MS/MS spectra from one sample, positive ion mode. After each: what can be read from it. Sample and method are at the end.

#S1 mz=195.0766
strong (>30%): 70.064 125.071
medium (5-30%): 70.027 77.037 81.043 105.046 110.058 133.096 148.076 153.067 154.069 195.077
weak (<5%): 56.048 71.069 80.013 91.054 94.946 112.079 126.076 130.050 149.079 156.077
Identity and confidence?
Tentatively O=C(O)CC1NC(=O)C2CCCN2C1=O or a related isomer (C9H12N2O4, [M+H-H2O]+). A better scan would help confirm this. Confidence 0.55. Elutes at 163 s.
Possible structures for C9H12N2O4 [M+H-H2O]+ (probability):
  O=C(O)CC1NC(=O)C2CCCN2C1=O, p=55%
  something else, p=45%
Annotated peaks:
  195.077: precursor
  153.067: C7H9N2O2+
  130.050: C5H8NO3+
  125.071: C6H9N2O+
  105.046: C6H5N2+
  91.054: C7H7+
  80.013: C4H2NO+
  70.064: C4H8N+

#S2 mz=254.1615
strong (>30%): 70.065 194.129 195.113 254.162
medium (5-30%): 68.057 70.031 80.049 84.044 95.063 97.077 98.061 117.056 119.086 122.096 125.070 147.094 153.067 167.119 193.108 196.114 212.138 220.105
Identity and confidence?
Tentatively Verpacamide A, NC(N)=NCCCC1NC(=O)C2CCCN2C1=O or a related isomer (C11H19N5O2, [M+H]+). Likely class: Carboxylic acids and derivatives. Confidence 0.50. Elutes at 162 s.
Possible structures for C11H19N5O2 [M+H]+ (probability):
  Verpacamide A, NC(N)=NCCCC1NC(=O)C2CCCN2C1=O, p=50%
  something else, p=50%
Annotated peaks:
  254.162: precursor
  195.113: C10H15N2O2+
  194.129: C10H16N3O+
  193.108: C9H13N4O+
  167.119: C9H15N2O+
  153.067: C7H9N2O2+
  125.070: C6H9N2O+
  122.096: C8H12N+
  98.061: C5H8NO+
  97.077: C5H9N2+
  84.044: C4H6NO+
  80.049: C5H6N+
  70.065: C4H8N+

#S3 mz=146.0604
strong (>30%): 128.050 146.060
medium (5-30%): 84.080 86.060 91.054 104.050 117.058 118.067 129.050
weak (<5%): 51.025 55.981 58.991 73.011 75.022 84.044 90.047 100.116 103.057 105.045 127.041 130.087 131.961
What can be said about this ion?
Composition C9H8NO+; not identified further. A better scan would help confirm this. Confidence 0.98. Elutes at 153 s.
Annotated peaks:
  146.060: precursor
  128.050: C9H6N+
  104.050: C7H6N+
  91.054: C7H7+

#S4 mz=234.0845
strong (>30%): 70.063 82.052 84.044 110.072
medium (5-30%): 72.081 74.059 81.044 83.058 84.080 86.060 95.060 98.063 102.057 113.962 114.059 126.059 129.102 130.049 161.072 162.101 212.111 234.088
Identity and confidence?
Composition C9H13N3NaO3+; not identified further. This ion alone may not settle the call. Elutes at 158 s.

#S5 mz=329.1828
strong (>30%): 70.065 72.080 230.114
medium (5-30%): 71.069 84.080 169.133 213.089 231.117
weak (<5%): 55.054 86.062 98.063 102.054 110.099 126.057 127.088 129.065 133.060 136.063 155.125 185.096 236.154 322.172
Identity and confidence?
Tentatively Val-Pro-Asn, CC(C)C(N)C(=O)N1CCCC1C(=O)NC(CC(N)=O)C(=O)O or a related isomer (C14H24N4O5, [M+H]+). Confidence 0.51. Elutes at 160 s.
Possible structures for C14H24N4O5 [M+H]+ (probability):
  Val-Pro-Asn, CC(C)C(N)C(=O)N1CCCC1C(=O)NC(CC(N)=O)C(=O)O, p=51%
  something else, p=49%
Annotated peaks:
  230.114: C9H16N3O4+
  169.133: C9H17N2O+
  72.080: C4H10N+
  70.065: C4H8N+

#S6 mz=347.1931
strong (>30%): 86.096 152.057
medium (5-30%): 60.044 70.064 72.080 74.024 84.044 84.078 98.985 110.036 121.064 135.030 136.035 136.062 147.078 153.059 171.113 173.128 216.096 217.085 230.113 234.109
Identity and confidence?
Likely formula C14H26N4O6 ([M+H]+, ion C14H27N4O6+). Confidence 0.90. Elutes at 152 s.
Possible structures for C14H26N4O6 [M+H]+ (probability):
  Ile-Ser-Gln, CCC(C)C(N)C(=O)NC(CO)C(=O)NC(CCC(N)=O)C(=O)O, p=15%
  something else, p=85%
Annotated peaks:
  234.109: C8H16N3O5+
  230.113: C9H16N3O4+
  173.128: C8H17N2O2+
  171.113: C8H15N2O2+
  152.057: C7H8N2O2+•
  135.030: C5H3N4O+
  121.064: C8H9O+
  110.036: C4H4N3O+
  86.096: C5H12N+
  84.044: C4H6NO+
  74.024: C2H4NO2+
  72.080: C4H10N+
  70.064: C4H8N+

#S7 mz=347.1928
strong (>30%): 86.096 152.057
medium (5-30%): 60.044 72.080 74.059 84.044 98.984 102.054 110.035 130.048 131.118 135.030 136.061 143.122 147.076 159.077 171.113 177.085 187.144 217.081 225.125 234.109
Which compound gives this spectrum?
Likely formula C14H26N4O6 ([M+H]+, ion C14H27N4O6+). Confidence 0.91. Elutes at 153 s.
Possible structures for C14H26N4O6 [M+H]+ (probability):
  Ile-Ser-Gln, CCC(C)C(N)C(=O)NC(CO)C(=O)NC(CCC(N)=O)C(=O)O, p=15%
  something else, p=85%
Annotated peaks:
  234.109: C8H16N3O5+
  187.144: C9H19N2O2+
  171.113: C8H15N2O2+
  159.077: C6H11N2O3+
  147.076: C5H11N2O3+
  136.061: C4H10NO4+
  131.118: C6H15N2O+
  110.035: C4H4N3O+
  102.054: C4H8NO2+
  86.096: C5H12N+
  84.044: C4H6NO+
  72.080: C4H10N+
  60.044: C2H6NO+

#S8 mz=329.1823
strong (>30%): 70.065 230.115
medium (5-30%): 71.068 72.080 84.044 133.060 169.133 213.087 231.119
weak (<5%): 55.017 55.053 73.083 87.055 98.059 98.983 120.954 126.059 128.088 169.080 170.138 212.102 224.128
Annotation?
Tentatively Val-Pro-Asn, CC(C)C(N)C(=O)N1CCCC1C(=O)NC(CC(N)=O)C(=O)O or a related isomer (C14H24N4O5, [M+H]+). Confidence 0.50. Elutes at 160 s.
Possible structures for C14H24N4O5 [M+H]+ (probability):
  Val-Pro-Asn, CC(C)C(N)C(=O)N1CCCC1C(=O)NC(CC(N)=O)C(=O)O, p=50%
  something else, p=50%
Annotated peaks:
  230.115: C9H16N3O4+
  213.087: C9H13N2O4+
  212.102: C9H14N3O3+
  169.133: C9H17N2O+
  133.060: C4H9N2O3+
  98.059: C5H8NO+
  84.044: C4H6NO+
  72.080: C4H10N+
  70.065: C4H8N+

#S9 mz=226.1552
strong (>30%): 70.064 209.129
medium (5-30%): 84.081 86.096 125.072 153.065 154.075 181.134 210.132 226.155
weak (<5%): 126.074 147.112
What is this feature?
Likely formula C11H19N3O2 ([M+H]+, ion C11H20N3O2+). Likely class: Carboxylic acids and derivatives. Confidence 0.81. Elutes at 159 s.
Possible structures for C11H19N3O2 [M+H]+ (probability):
  NCCCCC1NC(=O)C2CCCN2C1=O, p=30%
  something else, p=70%
Annotated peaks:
  226.155: precursor
  209.129: C11H17N2O2+
  181.134: C10H17N2O+
  153.065: C7H9N2O2+
  125.072: C6H9N2O+
  86.096: C5H12N+
  84.081: C5H10N+
  70.064: C4H8N+

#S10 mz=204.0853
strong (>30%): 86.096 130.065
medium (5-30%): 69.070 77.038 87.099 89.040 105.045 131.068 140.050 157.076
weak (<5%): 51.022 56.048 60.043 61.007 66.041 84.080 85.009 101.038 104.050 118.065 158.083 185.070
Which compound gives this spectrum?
Tentative composition C11H11N2O2+. What was isolated is the M+1 isotope of that ion. Elutes at 153 s.

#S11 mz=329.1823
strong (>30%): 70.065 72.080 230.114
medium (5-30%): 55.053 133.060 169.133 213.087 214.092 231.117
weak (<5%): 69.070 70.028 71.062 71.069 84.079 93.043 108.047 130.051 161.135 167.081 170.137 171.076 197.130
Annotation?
Tentatively Val-Pro-Asn, CC(C)C(N)C(=O)N1CCCC1C(=O)NC(CC(N)=O)C(=O)O or a related isomer (C14H24N4O5, [M+H]+). Confidence 0.51. Elutes at 159 s.
Possible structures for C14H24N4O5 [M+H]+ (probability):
  Val-Pro-Asn, CC(C)C(N)C(=O)N1CCCC1C(=O)NC(CC(N)=O)C(=O)O, p=51%
  something else, p=49%
Annotated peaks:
  230.114: C9H16N3O4+
  213.087: C9H13N2O4+
  169.133: C9H17N2O+
  167.081: C8H11N2O2+
  72.080: C4H10N+
  70.065: C4H8N+

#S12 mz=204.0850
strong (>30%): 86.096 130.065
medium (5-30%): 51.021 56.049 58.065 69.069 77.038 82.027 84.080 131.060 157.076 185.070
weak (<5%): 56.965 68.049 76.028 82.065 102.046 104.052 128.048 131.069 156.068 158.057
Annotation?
Composition C11H11N2O2+; not identified further. What was isolated is the M+1 isotope of that ion. Confidence 0.90. Elutes at 154 s.

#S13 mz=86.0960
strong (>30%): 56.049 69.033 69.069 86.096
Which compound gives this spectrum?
Composition C5H12N+; not identified further. A better scan would help confirm this. Elutes at 164 s.

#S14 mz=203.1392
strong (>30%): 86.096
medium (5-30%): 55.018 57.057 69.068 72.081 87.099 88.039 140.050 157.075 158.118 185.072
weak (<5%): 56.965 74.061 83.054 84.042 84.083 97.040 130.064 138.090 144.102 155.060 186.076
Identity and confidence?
Likely formula C9H18N2O3 ([M+H]+, ion C9H19N2O3+). Likely class: Carboxylic acids and derivatives. Confidence 0.83. Elutes at 161 s.
Possible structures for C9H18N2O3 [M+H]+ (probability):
  Leu-ala, CC(C)CC(N)C(=O)NC(C)C(=O)O, p=14%
  Ala-Ile, CCC(C)C(NC(=O)C(C)N)C(=O)O, p=5%
  H-ile-ala-oh, CCC(C)C(N)C(=O)NC(C)C(=O)O, p=4%
  something else, p=77%
Annotated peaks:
  158.118: C8H16NO2+
  138.090: C8H12NO+
  88.039: C3H6NO2+
  86.096: C5H12N+
  74.061: C3H8NO+
  72.081: C4H10N+
  55.018: C3H3O+

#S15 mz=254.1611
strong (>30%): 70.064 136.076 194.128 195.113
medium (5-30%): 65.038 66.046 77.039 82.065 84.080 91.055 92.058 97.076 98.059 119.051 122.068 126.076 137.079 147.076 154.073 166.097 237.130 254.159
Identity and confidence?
Likely formula C11H19N5O2 ([M+H]+, ion C11H20N5O2+). Confidence 0.70. Elutes at 156 s.
Possible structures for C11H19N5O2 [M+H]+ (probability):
  Verpacamide A, NC(N)=NCCCC1NC(=O)C2CCCN2C1=O, p=38%
  something else, p=62%
Annotated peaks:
  254.159: precursor
  195.113: C10H15N2O2+
  194.128: C10H16N3O+
  166.097: C8H12N3O+
  154.073: C5H8N5O+
  136.076: C8H10NO+
  97.076: C5H9N2+
  91.055: C7H7+
  84.080: C5H10N+
  82.065: C5H8N+
  77.039: C6H5+
  70.064: C4H8N+
  65.038: C5H5+

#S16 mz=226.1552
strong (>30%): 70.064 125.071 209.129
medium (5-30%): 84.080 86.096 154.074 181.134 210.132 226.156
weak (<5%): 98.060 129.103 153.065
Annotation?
Likely formula C11H19N3O2 ([M+H]+, ion C11H20N3O2+). Likely class: Carboxylic acids and derivatives. Confidence 0.82. Elutes at 159 s.
Possible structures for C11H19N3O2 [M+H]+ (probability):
  NCCCCC1NC(=O)C2CCCN2C1=O, p=30%
  something else, p=70%
Annotated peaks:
  226.156: precursor
  209.129: C11H17N2O2+
  181.134: C10H17N2O+
  125.071: C6H9N2O+
  98.060: C5H8NO+
  86.096: C5H12N+
  84.080: C5H10N+
  70.064: C4H8N+

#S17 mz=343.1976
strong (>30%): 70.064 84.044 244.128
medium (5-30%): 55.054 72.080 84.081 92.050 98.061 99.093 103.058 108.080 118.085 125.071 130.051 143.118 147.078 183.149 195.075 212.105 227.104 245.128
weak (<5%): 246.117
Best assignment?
Tentative composition C15H27N4O5+. Confidence 0.61. Elutes at 160 s.
Possible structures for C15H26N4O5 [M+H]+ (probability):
  Val-Pro-Gln, CC(C)C(N)C(=O)N1CCCC1C(=O)NC(CCC(N)=O)C(=O)O, p=21%
  Pro-Val-Gln, CC(C)C(NC(=O)C1CCCN1)C(=O)NC(CCC(N)=O)C(=O)O, p=4%
  something else, p=75%
Annotated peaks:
  245.128: C14H17N2O2+
  244.128: C10H18N3O4+
  183.149: C10H19N2O+
  143.118: C7H15N2O+
  125.071: C6H9N2O+
  108.080: C7H10N+
  98.061: C5H8NO+
  92.050: C6H6N+
  84.081: C5H10N+
  84.044: C4H6NO+
  70.064: C4H8N+
  55.054: C4H7+

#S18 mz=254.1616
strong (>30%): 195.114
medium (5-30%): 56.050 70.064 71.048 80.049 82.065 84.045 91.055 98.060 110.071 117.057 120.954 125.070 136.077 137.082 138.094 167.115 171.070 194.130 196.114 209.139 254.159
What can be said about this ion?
Tentative composition C11H20N5O2+. Confidence 0.58. Elutes at 155 s.
Possible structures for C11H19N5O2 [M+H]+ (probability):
  Verpacamide A, NC(N)=NCCCC1NC(=O)C2CCCN2C1=O, p=31%
  something else, p=69%
Annotated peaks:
  254.159: precursor
  209.139: C10H17N4O+
  195.114: C10H15N2O2+
  194.130: C10H16N3O+
  137.082: C6H9N4+
  110.071: C5H8N3+
  98.060: C5H8NO+
  91.055: C7H7+
  84.045: C4H6NO+
  82.065: C5H8N+
  80.049: C5H6N+
  56.050: C3H6N+

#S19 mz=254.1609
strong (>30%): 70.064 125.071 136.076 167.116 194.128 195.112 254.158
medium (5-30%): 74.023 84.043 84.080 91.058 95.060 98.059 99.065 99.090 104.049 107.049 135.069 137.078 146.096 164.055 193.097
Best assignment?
Likely formula C11H19N5O2 ([M+H]+, ion C11H20N5O2+). Confidence 0.75. Elutes at 155 s.
Possible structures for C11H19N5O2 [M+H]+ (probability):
  Verpacamide A, NC(N)=NCCCC1NC(=O)C2CCCN2C1=O, p=48%
  something else, p=52%
Annotated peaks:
  254.158: precursor
  195.112: C10H15N2O2+
  193.097: C10H13N2O2+
  167.116: C7H13N5+•
  136.076: C8H10NO+
  125.071: C6H9N2O+
  107.049: C7H7O+
  104.049: C7H6N+
  95.060: C5H7N2+
  74.023: C2H4NO2+
  70.064: C4H8N+

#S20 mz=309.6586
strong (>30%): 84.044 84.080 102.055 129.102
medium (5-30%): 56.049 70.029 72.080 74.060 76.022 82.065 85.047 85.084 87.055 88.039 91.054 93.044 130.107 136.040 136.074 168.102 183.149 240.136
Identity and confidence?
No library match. No confident formula. Low-mass fragments fit 102.055 C4H8NO2+, 91.054 C7H7+, 88.039 C3H6NO2+, 87.055 C3H7N2O+, 84.080 C5H10N+, 84.044 C4H6NO+, 82.065 C5H8N+, 74.060 C3H8NO+, 70.029 C3H4NO+. Possible markers: 84.080 (lysine or pipecolate immonium), 84.044 (glutamate or glutamine fragment). Elutes at 157 s.

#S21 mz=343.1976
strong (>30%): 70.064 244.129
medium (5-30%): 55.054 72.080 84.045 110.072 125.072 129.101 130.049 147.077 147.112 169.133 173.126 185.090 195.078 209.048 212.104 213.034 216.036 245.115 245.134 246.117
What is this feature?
Likely formula C15H26N4O5 ([M+H]+, ion C15H27N4O5+). A better scan would help confirm this. Confidence 0.93. Elutes at 157 s.
Possible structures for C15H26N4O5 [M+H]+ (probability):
  Val-Pro-Gln, CC(C)C(N)C(=O)N1CCCC1C(=O)NC(CCC(N)=O)C(=O)O, p=48%
  something else, p=52%
Annotated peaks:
  244.129: C10H18N3O4+
  169.133: C9H17N2O+
  147.077: C5H11N2O3+
  125.072: C6H9N2O+
  84.045: C4H6NO+
  72.080: C4H10N+
  70.064: C4H8N+
  55.054: C4H7+

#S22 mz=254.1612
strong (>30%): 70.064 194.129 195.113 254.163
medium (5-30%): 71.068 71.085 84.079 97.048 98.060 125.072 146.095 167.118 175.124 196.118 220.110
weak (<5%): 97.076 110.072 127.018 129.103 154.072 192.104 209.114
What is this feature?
Likely formula C11H19N5O2 ([M+H]+, ion C11H20N5O2+). A better scan would help confirm this. Confidence 0.70. Elutes at 161 s.
Possible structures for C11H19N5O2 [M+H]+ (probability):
  Verpacamide A, NC(N)=NCCCC1NC(=O)C2CCCN2C1=O, p=27%
  something else, p=73%
Annotated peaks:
  254.163: precursor
  195.113: C10H15N2O2+
  194.129: C10H16N3O+
  167.118: C9H15N2O+
  154.072: C5H8N5O+
  125.072: C6H9N2O+
  110.072: C5H8N3+
  98.060: C5H8NO+
  97.076: C5H9N2+
  71.085: C5H11+
  70.064: C4H8N+

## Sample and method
Sample origin: Pseudomonas aeruginosa
Instrument: timsTOF Pro
Preparation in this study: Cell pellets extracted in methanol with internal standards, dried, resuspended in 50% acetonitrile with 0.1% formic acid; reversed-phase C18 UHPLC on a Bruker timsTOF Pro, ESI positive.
Material: bacterial cell pellet
Strain: isolate ZG8510487
Method: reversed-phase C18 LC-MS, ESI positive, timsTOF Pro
Time: grown to OD600 about 2
Medium: LB medium
Extract: methanol
Project: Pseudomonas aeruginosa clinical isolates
